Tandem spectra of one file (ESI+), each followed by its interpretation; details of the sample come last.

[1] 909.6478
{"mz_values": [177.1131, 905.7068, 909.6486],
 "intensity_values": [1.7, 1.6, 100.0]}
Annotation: Likely formula C46H94O15 ([M+Na]+, ion C46H94NaO15+). Another ion of the same compound would help confirm this. Retention 11.0 min.

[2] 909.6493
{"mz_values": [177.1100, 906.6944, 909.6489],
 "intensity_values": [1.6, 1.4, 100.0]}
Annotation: Likely formula C46H94O15 ([M+Na]+, ion C46H94NaO15+). Another ion of the same compound would help confirm this. Retention 11.0 min.

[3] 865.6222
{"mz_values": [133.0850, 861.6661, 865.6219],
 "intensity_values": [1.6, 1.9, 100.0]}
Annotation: Tentative composition C44H90NaO14+. Another ion of the same compound would help confirm this. Retention 11.0 min.

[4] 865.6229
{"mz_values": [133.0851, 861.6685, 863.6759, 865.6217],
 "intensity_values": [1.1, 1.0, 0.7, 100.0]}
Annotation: Tentative composition C44H90NaO14+. Another ion of the same compound would help confirm this. Retention 11.0 min.

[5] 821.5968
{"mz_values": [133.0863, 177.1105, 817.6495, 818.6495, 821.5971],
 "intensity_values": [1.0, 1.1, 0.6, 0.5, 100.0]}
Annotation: Tentative composition C42H86NaO13+. This scan alone may not settle the call. Retention 11.0 min.
Ranked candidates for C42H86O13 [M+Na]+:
- CCCCCCCCCCCCCCCCCCOCCOCCOCCOCCOCCOCCOCCOCCOCCOCCOCCOCCO: 0.28
- CCCCCCCCCCCCOCC(C)OCC(C)OCC(C)OCC(C)OCC(C)OCC(C)OCCOCCOCCOCCOCCOCCO: 0.07
- none of these: 0.65

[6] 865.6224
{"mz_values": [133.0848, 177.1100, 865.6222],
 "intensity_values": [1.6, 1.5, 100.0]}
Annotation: Tentative composition C44H90NaO14+. Another ion of the same compound would help confirm this. Retention 11.0 min.

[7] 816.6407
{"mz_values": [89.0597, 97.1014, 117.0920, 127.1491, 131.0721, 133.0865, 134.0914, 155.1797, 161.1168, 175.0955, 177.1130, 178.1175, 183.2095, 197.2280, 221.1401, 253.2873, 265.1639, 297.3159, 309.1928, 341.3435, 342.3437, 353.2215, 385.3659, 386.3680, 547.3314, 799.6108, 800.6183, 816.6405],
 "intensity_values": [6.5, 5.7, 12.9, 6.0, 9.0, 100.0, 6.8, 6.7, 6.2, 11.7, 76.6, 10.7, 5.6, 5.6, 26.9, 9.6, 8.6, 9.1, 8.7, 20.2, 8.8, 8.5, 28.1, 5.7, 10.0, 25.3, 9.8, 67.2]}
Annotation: [M+NH4]+ of C42H86O13; a weak lead is CCCCCCCCCCCCCCCCCCOCCOCCOCCOCCOCCOCCOCCOCCOCCOCCOCCOCCO or something close to it. Retention 11.0 min.
Annotated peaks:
- 816.6405 C42H90NO13+ (precursor)
- 800.6183 C41H86NO13+
- 799.6108 C42H87O13+
- 547.3314 C24H51O13+
- 385.3659 C24H49O3+
- 341.3435 C22H45O2+
- 309.1928 C14H29O7+
- 297.3159 C20H41O+
- 265.1639 C12H25O6+
- 253.2873 C18H37+
- 221.1401 C10H21O5+
- 197.2280 C14H29+
- 183.2095 C13H27+
- 175.0955 C8H15O4+
- 161.1168 C8H17O3+
- 155.1797 C11H23+
- 127.1491 C9H19+
- 117.0920 C6H13O2+
- 97.1014 C7H13+
- 89.0597 C4H9O2+
Ranked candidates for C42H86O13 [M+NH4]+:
- CCCCCCCCCCCCCCCCCCOCCOCCOCCOCCOCCOCCOCCOCCOCCOCCOCCOCCO: 0.40
- CC(CCC(COCCOCCOCCOCCOCCOCCOCCOCCOCCOCCOCCOCCO)C(C)CC(C)(C)C)CC(C)(C)C: 0.03
- none of these: 0.57

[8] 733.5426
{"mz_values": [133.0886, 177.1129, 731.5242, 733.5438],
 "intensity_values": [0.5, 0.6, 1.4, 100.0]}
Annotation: Tentative composition C38H78NaO11+. Retention 11.1 min.

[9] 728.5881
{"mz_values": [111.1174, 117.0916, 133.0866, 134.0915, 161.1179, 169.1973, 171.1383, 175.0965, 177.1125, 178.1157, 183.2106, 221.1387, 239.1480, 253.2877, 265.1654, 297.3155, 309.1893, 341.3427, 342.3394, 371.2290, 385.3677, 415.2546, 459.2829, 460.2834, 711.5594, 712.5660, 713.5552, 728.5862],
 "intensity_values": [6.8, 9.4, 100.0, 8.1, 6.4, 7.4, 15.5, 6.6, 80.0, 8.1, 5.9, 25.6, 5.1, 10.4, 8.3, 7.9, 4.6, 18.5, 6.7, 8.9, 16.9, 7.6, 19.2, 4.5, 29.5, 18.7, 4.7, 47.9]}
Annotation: [M+NH4]+ of C38H78O11; a weak lead is CCCCCCCCCCCCCCCCCCOCCOCCOCCOCCOCCOCCOCCOCCOCCOCCO or something close to it. This scan alone may not settle the call. Retention 11.1 min.
Annotated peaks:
- 711.5594 C38H79O11+
- 459.2829 C20H43O11+
- 415.2546 C18H39O10+
- 385.3677 C24H49O3+
- 371.2290 C16H35O9+
- 342.3394 C21H44NO2+
- 341.3427 C22H45O2+
- 309.1893 C14H29O7+
- 297.3155 C20H41O+
- 265.1654 C12H25O6+
- 253.2877 C18H37+
- 239.1480 C10H23O6+
- 183.2106 C13H27+
- 175.0965 C8H15O4+
- 171.1383 C10H19O2+
- 161.1179 C8H17O3+
- 117.0916 C6H13O2+
- 111.1174 C8H15+
Ranked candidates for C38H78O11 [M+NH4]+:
- CCCCCCCCCCCCCCCCCCOCCOCCOCCOCCOCCOCCOCCOCCOCCOCCO: 0.31
- none of these: 0.69

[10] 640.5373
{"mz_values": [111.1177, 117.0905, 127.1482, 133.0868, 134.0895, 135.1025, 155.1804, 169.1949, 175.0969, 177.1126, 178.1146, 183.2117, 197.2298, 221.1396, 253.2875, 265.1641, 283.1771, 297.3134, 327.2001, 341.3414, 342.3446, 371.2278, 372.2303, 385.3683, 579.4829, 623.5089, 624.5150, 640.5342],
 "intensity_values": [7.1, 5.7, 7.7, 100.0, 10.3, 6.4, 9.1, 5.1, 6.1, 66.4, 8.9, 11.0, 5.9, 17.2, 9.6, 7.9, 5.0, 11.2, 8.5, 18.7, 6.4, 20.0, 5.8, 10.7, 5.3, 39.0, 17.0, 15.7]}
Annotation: [M+NH4]+ of C34H70O9; a weak lead is CCCCCCCCCCCCCCCCCCOCCOCCOCCOCCOCCOCCOCCOCCO or something close to it. Retention 11.2 min.
Annotated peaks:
- 640.5342 C34H74NO9+ (precursor)
- 623.5089 C34H71O9+
- 579.4829 C32H67O8+
- 371.2278 C16H35O9+
- 341.3414 C22H45O2+
- 327.2001 C14H31O8+
- 297.3134 C20H41O+
- 283.1771 C12H27O7+
- 265.1641 C12H25O6+
- 253.2875 C18H37+
- 183.2117 C13H27+
- 175.0969 C8H15O4+
- 169.1949 C12H25+
- 155.1804 C11H23+
- 135.1025 C6H15O3+
- 127.1482 C9H19+
- 117.0905 C6H13O2+
- 111.1177 C8H15+
Ranked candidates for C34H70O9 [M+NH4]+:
- CCCCCCCCCCCCCCCCCCOCCOCCOCCOCCOCCOCCOCCOCCO: 0.52
- none of these: 0.48

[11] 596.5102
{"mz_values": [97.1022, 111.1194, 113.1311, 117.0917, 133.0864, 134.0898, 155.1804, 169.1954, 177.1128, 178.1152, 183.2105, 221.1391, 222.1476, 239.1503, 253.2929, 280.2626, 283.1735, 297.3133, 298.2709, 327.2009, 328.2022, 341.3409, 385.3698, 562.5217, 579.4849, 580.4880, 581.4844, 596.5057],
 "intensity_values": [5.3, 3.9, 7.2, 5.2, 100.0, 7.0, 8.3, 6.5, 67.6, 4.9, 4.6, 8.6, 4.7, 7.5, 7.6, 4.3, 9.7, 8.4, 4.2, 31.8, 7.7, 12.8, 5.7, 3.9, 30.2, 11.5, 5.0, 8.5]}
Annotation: [M+NH4]+ of C32H66O8; a weak lead is CCCCCCCCCCCCCCCCCCOCCOCCOCCOCCOCCOCCOCCO or something close to it. Likely class: Organooxygen compounds. Retention 11.2 min.
Annotated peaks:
- 596.5057 C32H70NO8+ (precursor)
- 579.4849 C32H67O8+
- 327.2009 C14H31O8+
- 298.2709 C18H36NO2+
- 297.3133 C20H41O+
- 283.1735 C12H27O7+
- 280.2626 C18H34NO+
- 239.1503 C10H23O6+
- 222.1476 C13H20NO2+
- 183.2105 C13H27+
- 169.1954 C12H25+
- 155.1804 C11H23+
- 117.0917 C6H13O2+
- 113.1311 C8H17+
- 97.1022 C7H13+
Ranked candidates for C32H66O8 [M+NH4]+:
- CCCCCCCCCCCCCCCCCCOCCOCCOCCOCCOCCOCCOCCO: 0.51
- none of these: 0.49

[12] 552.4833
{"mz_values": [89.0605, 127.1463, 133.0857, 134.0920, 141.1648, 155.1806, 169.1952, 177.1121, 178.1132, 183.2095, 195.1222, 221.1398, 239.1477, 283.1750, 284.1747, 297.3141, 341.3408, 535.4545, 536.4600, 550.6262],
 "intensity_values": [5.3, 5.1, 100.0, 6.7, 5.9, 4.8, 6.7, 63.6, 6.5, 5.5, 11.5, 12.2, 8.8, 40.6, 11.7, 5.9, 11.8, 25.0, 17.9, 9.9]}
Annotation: [M+NH4]+ of C30H62O7; a weak lead is CCCCCCCCCCCCCCCCCCOCCOCCOCCOCCOCCOCCO or something close to it. Likely class: Organooxygen compounds. Retention 11.3 min.
Annotated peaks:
- 535.4545 C30H63O7+
- 297.3141 C20H41O+
- 283.1750 C12H27O7+
- 239.1477 C10H23O6+
- 195.1222 C8H19O5+
- 183.2095 C13H27+
- 169.1952 C12H25+
- 155.1806 C11H23+
- 141.1648 C10H21+
- 127.1463 C9H19+
Ranked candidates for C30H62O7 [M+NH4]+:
- CCCCCCCCCCCCCCCCCCOCCOCCOCCOCCOCCOCCO: 0.41
- none of these: 0.59

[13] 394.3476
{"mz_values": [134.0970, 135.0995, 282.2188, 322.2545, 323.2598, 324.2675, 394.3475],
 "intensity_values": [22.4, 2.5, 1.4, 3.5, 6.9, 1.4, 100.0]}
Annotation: [M+H]+ of C28H43N, probably DODPA, CC(C)(C)CC(C)(C)c1ccc(Nc2ccc(C(C)(C)CC(C)(C)C)cc2)cc1. Likely class: Benzene and substituted derivatives. Retention 11.9 min.
Annotated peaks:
- 394.3475 C28H44N+ (precursor)
- 324.2675 C23H34N+ (*C(C)(C)c1ccc(Nc2ccc(C(C)(C)CC(C)(C)C)cc2)cc1)
- 322.2545 C23H32N+ (*C(C)(C)c1ccc(Nc2ccc(C(C)(C)CC(C)(C)C)cc2)cc1)
- 282.2188 C20H28N+ (*c1ccc(Nc2ccc(C(C)(C)CC(C)(C)C)cc2)cc1)
- 134.0970 C9H12N+
Ranked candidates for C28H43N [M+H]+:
- DODPA, CC(C)(C)CC(C)(C)c1ccc(Nc2ccc(C(C)(C)CC(C)(C)C)cc2)cc1: 0.71
- CCCCCC(C)(C)c1ccc(Nc2ccc(C(C)(C)CCCCC)cc2)cc1: 0.12
- CCC(C)(C)C(C)(C)c1ccc(Nc2ccc(C(C)(C)C(C)(C)CC)cc2)cc1: 0.04
- none of these: 0.13

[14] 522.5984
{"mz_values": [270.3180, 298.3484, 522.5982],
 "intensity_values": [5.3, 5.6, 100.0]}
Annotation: The ion is C36H76N+. Likely class: Organonitrogen compounds. Retention 13.4 min.
Annotated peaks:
- 522.5982 C36H76N+ (precursor)
- 298.3484 C20H44N+
- 270.3180 C18H40N+

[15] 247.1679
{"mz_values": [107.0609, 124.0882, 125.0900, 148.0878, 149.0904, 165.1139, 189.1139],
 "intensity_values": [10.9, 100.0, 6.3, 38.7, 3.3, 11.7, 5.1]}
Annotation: Tentative composition C12H19N6+. Retention 14.2 min.
Annotated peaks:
- 189.1139 C10H13N4+
- 165.1139 C8H13N4+
- 148.0878 C8H10N3+
- 124.0882 C6H10N3+
- 107.0609 C6H7N2+

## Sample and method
Organism listed for the study: Homo sapiens
Acquired on: maXis
Material: child mattress dust
Health: asthma
Study: Mattress Dust
Keywords: asthma
